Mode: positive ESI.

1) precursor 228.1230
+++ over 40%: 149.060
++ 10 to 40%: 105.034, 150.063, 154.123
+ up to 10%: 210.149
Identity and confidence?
Likely 2-(2-Hydroxyethoxy)ethyl benzoate, O=C(OCCOCCO)c1ccccc1 (C11H14O4, [M+NH4]+). Likely class: Benzene and substituted derivatives. (p = 0.81). RT 3.2 min.
Annotated peaks: 105.034 C7H5O+ benzoyl; 149.060 C9H9O2+ (loss of C2H9NO2); 154.123 C9H16NO+ (loss of C2H2O3)
Chance of each structure for C11H14O4 [M+NH4]+: 0.81 2-(2-Hydroxyethoxy)ethyl benzoate, O=C(OCCOCCO)c1ccccc1; 0.19 not listed

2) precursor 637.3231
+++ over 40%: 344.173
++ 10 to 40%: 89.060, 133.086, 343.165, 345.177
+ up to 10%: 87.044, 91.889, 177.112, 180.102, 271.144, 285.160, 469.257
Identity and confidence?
Fragments with one fitting formula: 133.086 C6H13O3+, 89.060 C4H9O2+. No formula scored well. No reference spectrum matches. RT 3.2 min.

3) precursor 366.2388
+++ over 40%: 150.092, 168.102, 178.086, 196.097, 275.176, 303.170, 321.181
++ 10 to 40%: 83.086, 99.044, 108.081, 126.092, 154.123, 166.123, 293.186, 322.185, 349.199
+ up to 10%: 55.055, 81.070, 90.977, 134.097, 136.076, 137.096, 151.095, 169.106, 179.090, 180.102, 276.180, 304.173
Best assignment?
Neutral losses: C2H7N to 321.181, C3H9NO2 to 275.176. Ranked ion formulas (unconfirmed): C19H32N3O4+ 0.74. Top candidate: [M+H]+ of C19H31N3O4. If C19H32N3O4+: fragments: 321.181 C17H25N2O4+, 303.170 C17H23N2O3+, 293.186 C16H25N2O3+, 275.176 C16H23N2O2+, 196.097 C10H14NO3+, 180.102 C10H14NO2+, 178.086 C10H12NO2+, 168.102 C9H14NO2+, 166.123 C10H16NO+, 154.123 C9H16NO+, 150.092 C9H12NO+, 137.096 C9H13O+, 136.076 C8H10NO+, 134.097 C9H12N+, 126.092 C7H12NO+, 108.081 C7H10N+, 99.044 C5H7O2+, 83.086 C6H11+, 81.070 C6H9+, 55.055 C4H7+. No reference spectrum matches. RT 3.3 min.

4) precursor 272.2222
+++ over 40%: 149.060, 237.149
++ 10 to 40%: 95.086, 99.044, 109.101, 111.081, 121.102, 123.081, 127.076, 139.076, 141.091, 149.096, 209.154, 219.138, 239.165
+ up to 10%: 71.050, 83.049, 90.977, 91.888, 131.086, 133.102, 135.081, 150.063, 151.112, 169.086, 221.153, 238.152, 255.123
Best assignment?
Best ion formula, uncertain: C15H30NO3+. RT 3.4 min.

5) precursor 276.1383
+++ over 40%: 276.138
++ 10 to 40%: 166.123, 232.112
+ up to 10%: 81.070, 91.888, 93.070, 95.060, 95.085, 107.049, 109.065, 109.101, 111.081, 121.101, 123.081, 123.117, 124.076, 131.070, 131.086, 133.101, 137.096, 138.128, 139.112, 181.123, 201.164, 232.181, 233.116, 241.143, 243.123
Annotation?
Best ion formula, uncertain: C19H18NO+. RT 3.1 min.

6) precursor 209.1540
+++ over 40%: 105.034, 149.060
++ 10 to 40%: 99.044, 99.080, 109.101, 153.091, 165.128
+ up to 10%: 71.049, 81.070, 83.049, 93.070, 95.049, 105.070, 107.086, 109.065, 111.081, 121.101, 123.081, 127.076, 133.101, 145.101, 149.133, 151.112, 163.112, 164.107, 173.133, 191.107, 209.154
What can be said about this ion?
Ion C13H21O2+, likely [M+H]+ of C13H20O2; structure open. (p = 0.89). RT 3.3 min.
Annotated peaks: 71.049 C4H7O+; 81.070 C6H9+; 83.049 C5H7O+; 93.070 C7H9+; 99.044 C5H7O2+; 99.080 C6H11O+; 105.034 C7H5O+; 107.086 C8H11+; 109.065 C7H9O+; 109.101 C8H13+; 111.081 C7H11O+ (loss of C6H10O); 121.101 C9H13+ (loss of C4H8O2); 123.081 C8H11O+ (loss of C5H10O); 127.076 C7H11O2+ (loss of C6H10); 133.101 C10H13+ (loss of C3H8O2); 145.101 C11H13+ (loss of C2H8O2); 149.133 C11H17+ (loss of C2H4O2); 151.112 C10H15O+ (loss of C3H6O); 153.091 C9H13O2+ (loss of C4H8); 165.128 C11H17O+ (loss of C2H4O); 173.133 C13H17+ (loss of 2 H2O); 209.154 C13H21O2+ precursor

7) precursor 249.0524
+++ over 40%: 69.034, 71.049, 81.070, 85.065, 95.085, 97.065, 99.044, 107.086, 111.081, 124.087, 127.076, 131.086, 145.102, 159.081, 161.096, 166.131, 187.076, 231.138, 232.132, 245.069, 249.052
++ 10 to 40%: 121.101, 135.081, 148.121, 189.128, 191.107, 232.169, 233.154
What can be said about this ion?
Best ion formula, uncertain: C11H14KO4+. (p = 0.57). RT 3.2 min.
Annotated peaks: 69.034 C4H5O+; 71.049 C4H7O+; 81.070 C6H9+; 85.065 C5H9O+; 95.085 C7H11+; 97.065 C6H9O+; 99.044 C5H7O2+; 107.086 C8H11+; 111.081 C7H11O+; 121.101 C9H13+; 127.076 C7H11O2+; 131.086 C10H11+; 135.081 C9H11O+; 159.081 C11H11O+ (loss of H3KO3); 249.052 C11H14KO4+ precursor

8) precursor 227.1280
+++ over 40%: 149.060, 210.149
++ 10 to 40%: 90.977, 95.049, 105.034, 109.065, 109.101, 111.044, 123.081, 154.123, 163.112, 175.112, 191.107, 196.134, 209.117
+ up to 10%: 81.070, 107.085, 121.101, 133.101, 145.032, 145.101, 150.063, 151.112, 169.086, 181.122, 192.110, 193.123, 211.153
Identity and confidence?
Ion formula C12H19O4+; adduct and structure open. Possibly formed in the source. (p = 0.98). RT 3.3 min.
Annotated peaks: 81.070 C6H9+; 95.049 C6H7O+; 105.034 C7H5O+; 107.085 C8H11+; 109.065 C7H9O+; 109.101 C8H13+; 111.044 C6H7O2+; 121.101 C9H13+; 123.081 C8H11O+; 133.101 C10H13+ (loss of C2H6O4); 145.101 C11H13+ (loss of CH6O4); 149.060 C9H9O2+ (loss of C3H10O2); 151.112 C10H15O+ (loss of C2H4O3); 163.112 C11H15O+ (loss of CH2O2 + H2O); 169.086 C9H13O3+ (loss of C3H6O); 181.122 C11H17O2+ (loss of CH2O2); 191.107 C12H15O2+ (loss of 2 H2O); 209.117 C12H17O3+ (loss of H2O)

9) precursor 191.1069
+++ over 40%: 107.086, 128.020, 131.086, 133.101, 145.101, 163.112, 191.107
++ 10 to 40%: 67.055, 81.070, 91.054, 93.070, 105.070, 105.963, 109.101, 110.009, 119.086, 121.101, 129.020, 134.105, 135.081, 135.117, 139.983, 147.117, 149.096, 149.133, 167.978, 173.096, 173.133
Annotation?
Ion formula C12H15O2+; adduct and structure open. (p = 1.00). RT 3.2 min.
Annotated peaks: 67.055 C5H7+; 81.070 C6H9+; 91.054 C7H7+; 93.070 C7H9+ (loss of C5H6O2); 105.070 C8H9+ (loss of C4H6O2); 107.086 C8H11+ (loss of C4H4O2); 109.101 C8H13+ (loss of C4H2O2); 119.086 C9H11+ (loss of C3H4O2); 121.101 C9H13+ (loss of C3H2O2); 131.086 C10H11+ (loss of C2H4O2); 133.101 C10H13+ (loss of C2H2O2); 135.081 C9H11O+ (loss of C3H4O); 135.117 C10H15+ (loss of C2O2); 145.101 C11H13+ (loss of CH2O2); 147.117 C11H15+ (loss of CO2); 149.096 C10H13O+ (loss of C2H2O); 163.112 C11H15O+ (loss of CO); 173.096 C12H13O+ (loss of H2O); 191.107 C12H15O2+ precursor

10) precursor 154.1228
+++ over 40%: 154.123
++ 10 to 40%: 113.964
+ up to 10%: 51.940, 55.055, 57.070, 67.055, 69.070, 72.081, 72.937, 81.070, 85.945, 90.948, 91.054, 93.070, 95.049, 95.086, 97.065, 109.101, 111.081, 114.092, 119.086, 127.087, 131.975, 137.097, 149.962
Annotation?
Best ion formula, uncertain: C9H16NO+. (p = 0.59). RT 3.3 min.
Annotated peaks: 55.055 C4H7+ (loss of C5H9NO); 57.070 C4H9+ (loss of C5H7NO); 67.055 C5H7+ (loss of C4H9NO); 69.070 C5H9+ (loss of C4H7NO); 72.081 C4H10N+ (loss of C5H6O); 81.070 C6H9+ (loss of C3H7NO); 91.054 C7H7+ (loss of C2H9NO); 93.070 C7H9+ (loss of C2H7NO); 95.049 C6H7O+ (loss of C3H9N); 95.086 C7H11+ (loss of C2H5NO); 97.065 C6H9O+ (loss of C3H7N); 109.101 C8H13+ (loss of CH3NO); 111.081 C7H11O+ (loss of C2H5N); 114.092 C6H12NO+ (loss of C3H4); 119.086 C9H11+ (loss of H2O + NH3); 137.097 C9H13O+ (loss of NH3); 154.123 C9H16NO+ precursor
Chance of each structure for C9H17NO2 [M+H-H2O]+: 0.30 gabapentin, NCC1(CC(=O)O)CCCCC1; 0.70 not listed

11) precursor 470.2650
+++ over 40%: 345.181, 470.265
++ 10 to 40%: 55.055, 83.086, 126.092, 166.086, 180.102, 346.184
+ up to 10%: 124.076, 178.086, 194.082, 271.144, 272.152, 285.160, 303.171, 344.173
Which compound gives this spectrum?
Best ion formula, uncertain: C26H36N3O5+. Possibly formed in the source. (p = 0.81). RT 3.3 min.
Annotated peaks: 55.055 C4H7+; 83.086 C6H11+; 126.092 C7H12NO+; 166.086 C9H12NO2+; 178.086 C10H12NO2+; 180.102 C10H14NO2+; 285.160 C17H21N2O2+; 345.181 C19H25N2O4+; 470.265 C26H36N3O5+ precursor

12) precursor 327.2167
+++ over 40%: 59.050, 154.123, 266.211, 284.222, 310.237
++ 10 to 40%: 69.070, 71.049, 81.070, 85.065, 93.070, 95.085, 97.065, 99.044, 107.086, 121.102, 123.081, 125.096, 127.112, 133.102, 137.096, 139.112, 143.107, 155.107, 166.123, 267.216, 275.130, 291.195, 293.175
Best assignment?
Best ion formula, uncertain: C18H31O5+. (p = 0.57). RT 3.3 min.
Annotated peaks: 59.050 C3H7O+; 69.070 C5H9+; 71.049 C4H7O+; 81.070 C6H9+; 85.065 C5H9O+; 93.070 C7H9+; 95.085 C7H11+; 97.065 C6H9O+; 99.044 C5H7O2+; 107.086 C8H11+; 121.102 C9H13+; 123.081 C8H11O+; 125.096 C8H13O+; 127.112 C8H15O+; 133.102 C10H13+; 137.096 C9H13O+; 139.112 C9H15O+; 143.107 C8H15O2+; 155.107 C9H15O2+; 291.195 C18H27O3+ (loss of 2 H2O); 293.175 C17H25O4+ (loss of CH6O)
Chance of each structure: 0.30 delta14-10-PhytoF, CCC(O)C=CC1OC(C(O)CCCCCCCC(=O)O)CC1O as [M+H-H2O]+; 0.03 Albocycline C, COC1C=CC(C)(O)CCC(=O)OC(C)C(C)(O)CCC=C1C as [M+H]+; 0.67 not listed

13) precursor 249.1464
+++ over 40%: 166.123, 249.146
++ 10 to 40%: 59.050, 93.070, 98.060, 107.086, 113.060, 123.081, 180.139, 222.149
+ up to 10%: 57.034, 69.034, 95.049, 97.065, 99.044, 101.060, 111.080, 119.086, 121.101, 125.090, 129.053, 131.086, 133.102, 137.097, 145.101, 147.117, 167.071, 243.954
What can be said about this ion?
Fragments with one fitting formula: 137.097 C9H13O+, 123.081 C8H11O+, 121.101 C9H13+, 113.060 C6H9O2+, 111.080 C7H11O+, 107.086 C8H11+, 101.060 C5H9O2+, 99.044 C5H7O2+, 98.060 C5H8NO+, 97.065 C6H9O+, 95.049 C6H7O+, 93.070 C7H9+, 69.034 C4H5O+, 59.050 C3H7O+, 57.034 C3H5O+. No formula scored well. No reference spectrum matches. RT 3.3 min.

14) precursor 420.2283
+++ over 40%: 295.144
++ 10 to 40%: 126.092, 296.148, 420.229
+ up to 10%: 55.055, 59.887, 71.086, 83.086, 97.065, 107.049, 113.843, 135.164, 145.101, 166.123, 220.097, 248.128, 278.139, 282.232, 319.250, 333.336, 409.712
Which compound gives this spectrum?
Best ion formula, uncertain: C25H30N3O3+. (p = 0.71). RT 3.4 min.
Annotated peaks: 55.055 C4H7+; 83.086 C6H11+; 97.065 C6H9O+; 107.049 C7H7O+; 126.092 C7H12NO+; 166.123 C10H16NO+; 248.128 C14H18NO3+; 295.144 C18H19N2O2+; 420.229 C25H30N3O3+ precursor

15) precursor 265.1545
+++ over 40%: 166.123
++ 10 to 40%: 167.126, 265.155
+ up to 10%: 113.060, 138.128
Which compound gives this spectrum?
Best ion formula, uncertain: C14H21N2O3+. (p = 0.77). RT 3.4 min.
Annotated peaks: 138.128 C9H16N+; 166.123 C10H16NO+ (loss of C4H5NO2); 265.155 C14H21N2O3+ precursor

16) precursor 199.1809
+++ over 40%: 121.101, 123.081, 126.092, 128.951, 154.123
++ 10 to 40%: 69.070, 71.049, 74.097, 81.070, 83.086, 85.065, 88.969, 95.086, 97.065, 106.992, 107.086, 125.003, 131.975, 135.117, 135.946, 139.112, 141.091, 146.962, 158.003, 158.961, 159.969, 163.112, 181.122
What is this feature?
Best ion formula, uncertain: C11H23N2O+. The call may need more than this one scan. RT 3.1 min.

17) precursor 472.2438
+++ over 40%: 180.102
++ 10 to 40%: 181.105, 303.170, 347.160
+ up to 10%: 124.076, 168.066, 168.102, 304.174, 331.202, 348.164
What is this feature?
Best ion formula, uncertain: C25H34N3O6+. This scan alone may not settle the call. (p = 0.77). RT 3.4 min.
Annotated peaks: 124.076 C7H10NO+; 168.066 C8H10NO3+; 168.102 C9H14NO2+; 180.102 C10H14NO2+; 303.170 C17H23N2O3+; 347.160 C18H23N2O5+

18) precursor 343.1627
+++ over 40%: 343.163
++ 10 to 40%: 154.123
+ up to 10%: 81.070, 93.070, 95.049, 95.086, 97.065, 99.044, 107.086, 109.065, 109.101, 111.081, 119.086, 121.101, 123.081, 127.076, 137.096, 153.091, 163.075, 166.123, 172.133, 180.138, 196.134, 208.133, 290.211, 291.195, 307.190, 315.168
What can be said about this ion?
Best ion formula, uncertain: C17H24N2NaO4+. This scan alone may not settle the call. (p = 0.81). RT 3.3 min.
Annotated peaks: 81.070 C6H9+; 93.070 C7H9+; 95.049 C6H7O+; 95.086 C7H11+; 97.065 C6H9O+; 99.044 C5H7O2+; 107.086 C8H11+; 109.065 C7H9O+; 109.101 C8H13+; 111.081 C7H11O+; 119.086 C9H11+; 121.101 C9H13+; 123.081 C8H11O+; 127.076 C7H11O2+; 137.096 C9H13O+; 153.091 C9H13O2+; 154.123 C9H16NO+; 163.075 C10H11O2+; 166.123 C10H16NO+; 172.133 C9H18NO2+; 180.138 C11H18NO+; 196.134 C11H18NO2+; 208.133 C12H18NO2+; 315.168 C16H24N2NaO3+ (loss of CO); 343.163 C17H24N2NaO4+ precursor

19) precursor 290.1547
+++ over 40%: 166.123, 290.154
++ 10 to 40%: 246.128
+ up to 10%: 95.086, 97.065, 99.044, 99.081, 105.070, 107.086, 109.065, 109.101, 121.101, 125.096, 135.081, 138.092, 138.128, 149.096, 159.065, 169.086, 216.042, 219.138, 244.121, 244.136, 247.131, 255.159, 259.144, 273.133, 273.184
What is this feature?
Fragments with one fitting formula: 166.123 C10H16NO+, 138.128 C9H16N+, 138.092 C8H12NO+, 109.065 C7H9O+, 107.086 C8H11+, 99.044 C5H7O2+. Ranked ion formulas (unconfirmed): C20H20NO+ 0.20. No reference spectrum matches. RT 3.3 min.

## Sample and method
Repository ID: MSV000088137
